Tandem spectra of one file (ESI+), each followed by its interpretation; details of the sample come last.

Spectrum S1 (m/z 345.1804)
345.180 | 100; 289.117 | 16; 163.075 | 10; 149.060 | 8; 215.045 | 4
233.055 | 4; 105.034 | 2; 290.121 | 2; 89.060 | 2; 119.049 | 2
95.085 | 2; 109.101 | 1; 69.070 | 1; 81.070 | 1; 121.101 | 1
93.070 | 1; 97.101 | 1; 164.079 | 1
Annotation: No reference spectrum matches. Ranked ion formulas (unconfirmed): C19H25N2O4+ 0.48. Mass differences fit C4H8 to 289.117. Small ions: 121.101 C9H13+, 109.101 C8H13+, 97.101 C7H13+, 95.085 C7H11+, 93.070 C7H9+, 89.060 C4H9O2+, 81.070 C6H9+, 69.070 C5H9+. Retention time: 4.1 min.

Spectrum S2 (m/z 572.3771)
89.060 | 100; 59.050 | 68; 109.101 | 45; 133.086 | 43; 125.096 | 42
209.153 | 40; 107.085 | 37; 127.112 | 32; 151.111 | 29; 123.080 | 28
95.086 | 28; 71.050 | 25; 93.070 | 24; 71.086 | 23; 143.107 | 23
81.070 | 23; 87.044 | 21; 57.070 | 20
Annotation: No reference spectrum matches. Ranked ion formulas (unconfirmed): C30H54NO9+ 0.25. Small ions: 109.101 C8H13+, 107.085 C8H11+, 95.086 C7H11+, 93.070 C7H9+, 89.060 C4H9O2+, 87.044 C4H7O2+, 81.070 C6H9+, 71.086 C5H11+, 59.050 C3H7O+, 57.070 C4H9+. Often a marker: 89.060 (polyethylene glycol unit); isomers are possible. Retention time: 4.1 min.

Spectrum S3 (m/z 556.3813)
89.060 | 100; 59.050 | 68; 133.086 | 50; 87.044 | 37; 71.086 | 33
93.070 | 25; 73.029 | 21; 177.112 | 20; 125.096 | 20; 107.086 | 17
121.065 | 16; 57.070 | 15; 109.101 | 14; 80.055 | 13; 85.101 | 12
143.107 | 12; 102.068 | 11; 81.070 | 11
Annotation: Best ion formula, uncertain: C30H54NO8+. This ion alone may not settle the call. Estimated probability 0.54. Retention time: 4.1 min.
Fragment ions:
- 143.107 C8H15O2+
- 125.096 C8H13O+
- 121.065 C8H9O+
- 109.101 C8H13+
- 107.086 C8H11+
- 93.070 C7H9+
- 87.044 C4H7O2+
- 85.101 C6H13+
- 81.070 C6H9+
- 73.029 C3H5O2+
- 71.086 C5H11+
- 59.050 C3H7O+
- 57.070 C4H9+

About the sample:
Species: Homo sapiens
MS platform: Q Exactive
Study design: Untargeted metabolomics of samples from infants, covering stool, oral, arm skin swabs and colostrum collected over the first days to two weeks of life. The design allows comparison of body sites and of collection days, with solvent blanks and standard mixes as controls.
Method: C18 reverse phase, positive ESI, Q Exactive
Material: feces
Extract: ethanol-water (9:1)
Time: day 5
Repository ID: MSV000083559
